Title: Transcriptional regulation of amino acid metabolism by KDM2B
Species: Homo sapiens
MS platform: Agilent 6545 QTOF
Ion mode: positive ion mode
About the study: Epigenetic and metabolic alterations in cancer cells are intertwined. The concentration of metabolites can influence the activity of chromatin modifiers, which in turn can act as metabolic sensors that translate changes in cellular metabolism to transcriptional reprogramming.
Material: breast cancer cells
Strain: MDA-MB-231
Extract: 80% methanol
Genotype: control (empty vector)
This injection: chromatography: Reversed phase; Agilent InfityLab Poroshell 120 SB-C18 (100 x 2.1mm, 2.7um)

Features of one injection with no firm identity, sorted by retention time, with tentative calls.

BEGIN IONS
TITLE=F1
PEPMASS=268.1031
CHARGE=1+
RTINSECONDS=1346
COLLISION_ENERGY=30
57.071 5 C4H9+
69.071 5 C5H9+
81.071 8 C6H9+
83.086 5 C6H11+
95.086 12 C7H11+
97.102 7 C7H13+
109.101 5
136.062 100 C5H6N5+
253.880 17
END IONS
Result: Tentatively Adenosine, Nc1ncnc2c1ncn2C1OC(CO)C(O)C1O (C10H13N5O4, [M+H]+). Likely class: Purine nucleosides.
Chance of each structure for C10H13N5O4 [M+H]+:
Adenosine, Nc1ncnc2c1ncn2C1OC(CO)C(O)C1O (0.53)
not listed (0.47)

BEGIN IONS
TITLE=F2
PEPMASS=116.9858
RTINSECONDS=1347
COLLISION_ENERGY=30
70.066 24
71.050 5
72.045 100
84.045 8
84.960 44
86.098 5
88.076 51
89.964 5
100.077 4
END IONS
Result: Losses from the precursor: CH4O to 84.960.

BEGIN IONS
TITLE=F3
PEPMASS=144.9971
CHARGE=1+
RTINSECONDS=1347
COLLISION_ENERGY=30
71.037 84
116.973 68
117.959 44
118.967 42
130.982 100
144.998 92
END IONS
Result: Likely inorganic or metal-containing ion.

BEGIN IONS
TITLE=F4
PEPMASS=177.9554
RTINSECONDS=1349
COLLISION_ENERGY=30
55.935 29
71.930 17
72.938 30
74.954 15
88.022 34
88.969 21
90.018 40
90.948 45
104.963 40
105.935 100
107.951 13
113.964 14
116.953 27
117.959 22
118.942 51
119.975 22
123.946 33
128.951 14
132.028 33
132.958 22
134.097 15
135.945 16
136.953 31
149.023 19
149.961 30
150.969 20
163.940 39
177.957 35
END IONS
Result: Likely inorganic or metal-containing ion.

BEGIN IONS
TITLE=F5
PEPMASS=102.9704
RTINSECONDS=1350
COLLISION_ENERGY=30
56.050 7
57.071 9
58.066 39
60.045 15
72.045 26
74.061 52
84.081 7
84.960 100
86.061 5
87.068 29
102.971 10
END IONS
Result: Losses from the precursor: H2O to 84.960.

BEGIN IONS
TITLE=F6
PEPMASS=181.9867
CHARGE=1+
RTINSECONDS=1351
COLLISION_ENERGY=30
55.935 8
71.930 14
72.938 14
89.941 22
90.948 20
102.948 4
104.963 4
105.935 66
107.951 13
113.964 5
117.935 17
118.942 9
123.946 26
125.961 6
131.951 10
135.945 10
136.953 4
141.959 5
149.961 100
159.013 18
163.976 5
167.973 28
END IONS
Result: Likely inorganic or metal-containing ion.

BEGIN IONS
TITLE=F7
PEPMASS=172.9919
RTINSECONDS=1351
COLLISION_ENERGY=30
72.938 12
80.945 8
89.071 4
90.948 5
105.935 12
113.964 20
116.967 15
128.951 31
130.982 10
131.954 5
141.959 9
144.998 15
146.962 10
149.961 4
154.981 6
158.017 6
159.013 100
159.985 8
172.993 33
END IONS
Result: Likely inorganic or metal-containing ion.

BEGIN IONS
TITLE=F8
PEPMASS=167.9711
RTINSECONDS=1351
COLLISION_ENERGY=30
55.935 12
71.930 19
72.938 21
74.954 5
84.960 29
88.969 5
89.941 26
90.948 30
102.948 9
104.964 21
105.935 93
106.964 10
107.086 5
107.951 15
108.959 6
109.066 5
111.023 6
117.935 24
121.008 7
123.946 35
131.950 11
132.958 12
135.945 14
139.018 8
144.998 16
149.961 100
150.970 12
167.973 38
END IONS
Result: Likely inorganic or metal-containing ion.

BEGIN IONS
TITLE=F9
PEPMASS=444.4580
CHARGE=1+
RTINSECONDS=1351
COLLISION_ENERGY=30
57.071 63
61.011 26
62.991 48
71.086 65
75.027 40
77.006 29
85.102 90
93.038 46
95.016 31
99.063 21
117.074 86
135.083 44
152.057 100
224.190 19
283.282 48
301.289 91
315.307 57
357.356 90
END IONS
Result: Small ions: 85.102 C6H13+, 71.086 C5H11+.

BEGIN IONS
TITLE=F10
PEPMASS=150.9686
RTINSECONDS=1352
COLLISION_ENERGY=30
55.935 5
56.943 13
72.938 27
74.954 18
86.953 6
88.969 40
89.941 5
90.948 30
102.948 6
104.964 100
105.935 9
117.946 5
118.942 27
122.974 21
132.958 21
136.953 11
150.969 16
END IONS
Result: Likely inorganic or metal-containing ion.

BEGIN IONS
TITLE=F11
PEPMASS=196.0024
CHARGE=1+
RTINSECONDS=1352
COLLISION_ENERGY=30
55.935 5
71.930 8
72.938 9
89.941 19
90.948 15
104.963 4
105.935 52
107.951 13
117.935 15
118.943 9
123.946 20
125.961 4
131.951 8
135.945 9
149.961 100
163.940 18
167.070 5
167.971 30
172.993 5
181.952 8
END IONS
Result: Likely inorganic or metal-containing ion.

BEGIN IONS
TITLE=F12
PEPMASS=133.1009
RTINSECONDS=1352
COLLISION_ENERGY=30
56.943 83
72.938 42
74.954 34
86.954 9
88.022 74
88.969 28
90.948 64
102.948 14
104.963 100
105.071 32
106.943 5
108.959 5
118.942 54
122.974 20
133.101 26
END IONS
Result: Likely inorganic or metal-containing ion.

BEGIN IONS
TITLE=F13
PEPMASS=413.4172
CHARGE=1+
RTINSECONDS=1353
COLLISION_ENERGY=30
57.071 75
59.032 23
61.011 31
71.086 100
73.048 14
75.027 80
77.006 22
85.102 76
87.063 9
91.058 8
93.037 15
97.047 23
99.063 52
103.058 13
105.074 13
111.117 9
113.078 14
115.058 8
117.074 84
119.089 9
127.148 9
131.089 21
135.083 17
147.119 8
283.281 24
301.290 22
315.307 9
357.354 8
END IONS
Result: Small ions: 111.117 C8H15+, 85.102 C6H13+, 71.086 C5H11+.

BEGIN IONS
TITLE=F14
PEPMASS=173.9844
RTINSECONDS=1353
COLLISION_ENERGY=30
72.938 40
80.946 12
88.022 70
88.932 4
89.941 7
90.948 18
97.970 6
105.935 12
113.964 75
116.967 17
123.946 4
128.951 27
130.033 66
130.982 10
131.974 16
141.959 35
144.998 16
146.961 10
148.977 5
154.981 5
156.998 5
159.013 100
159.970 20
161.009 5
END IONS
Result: Likely inorganic or metal-containing ion.

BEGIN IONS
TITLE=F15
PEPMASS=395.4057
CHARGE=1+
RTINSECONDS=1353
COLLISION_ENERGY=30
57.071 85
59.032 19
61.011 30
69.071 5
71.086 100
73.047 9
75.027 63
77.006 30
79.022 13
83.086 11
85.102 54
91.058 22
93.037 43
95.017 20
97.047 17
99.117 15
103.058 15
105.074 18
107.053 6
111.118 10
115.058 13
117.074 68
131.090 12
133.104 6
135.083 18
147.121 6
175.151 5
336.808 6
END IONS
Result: Small ions: 111.118 C8H15+, 99.117 C7H15+, 85.102 C6H13+, 83.086 C6H11+, 71.086 C5H11+, 69.071 C5H9+.

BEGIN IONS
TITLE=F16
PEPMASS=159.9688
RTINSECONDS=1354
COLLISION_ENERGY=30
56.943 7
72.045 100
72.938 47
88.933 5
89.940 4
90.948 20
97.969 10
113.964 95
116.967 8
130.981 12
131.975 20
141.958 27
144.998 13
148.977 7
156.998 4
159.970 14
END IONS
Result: Likely inorganic or metal-containing ion.

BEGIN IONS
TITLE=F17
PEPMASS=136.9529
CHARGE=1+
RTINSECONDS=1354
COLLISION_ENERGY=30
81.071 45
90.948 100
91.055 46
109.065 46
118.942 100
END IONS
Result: Probably not a sample metabolite as such: iron adduct ion, FeCH5O4+.

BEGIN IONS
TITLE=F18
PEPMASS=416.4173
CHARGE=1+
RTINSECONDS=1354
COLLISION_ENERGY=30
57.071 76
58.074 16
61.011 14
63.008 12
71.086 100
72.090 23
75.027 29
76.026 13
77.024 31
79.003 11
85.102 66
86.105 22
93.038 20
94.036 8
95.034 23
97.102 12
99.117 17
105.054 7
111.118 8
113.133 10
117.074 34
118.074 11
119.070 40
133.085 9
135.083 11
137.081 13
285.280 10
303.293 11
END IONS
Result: Small ions: 119.070 C5H11O3+, 113.133 C8H17+, 111.118 C8H15+, 99.117 C7H15+, 97.102 C7H13+, 85.102 C6H13+, 77.024 C2H5O3+, 71.086 C5H11+.

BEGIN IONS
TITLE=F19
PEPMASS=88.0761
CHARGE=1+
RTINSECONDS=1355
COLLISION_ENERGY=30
56.050 1 C3H6N+ (CH4O lost)
70.066 24 C4H8N+ (H2O lost)
72.999 3
88.076 100 precursor
END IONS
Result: The ion is C4H10NO+.
Chance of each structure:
Diethanolamine, OCCNCCO as [M+H-H2O]+ (0.28)
1,2-dimethylaziridin-2-ol, CN1CC1(C)O as [M+H]+ (0.05)
2-(1-Aziridinyl)ethanol, OCCN1CC1 as [M+H]+ (0.04)
not listed (0.63)
